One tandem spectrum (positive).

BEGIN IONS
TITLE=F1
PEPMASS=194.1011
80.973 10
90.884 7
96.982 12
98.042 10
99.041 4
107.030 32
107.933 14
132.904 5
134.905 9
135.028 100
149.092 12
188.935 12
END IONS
Losses from the precursor: C3H9N to 135.028. No confident formula. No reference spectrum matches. RT = 1.5 min

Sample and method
Mass spectrometer: maXis
Run type: blank
Method: polar C18 reverse phase, positive ESI, maXis Q-ToF
Title: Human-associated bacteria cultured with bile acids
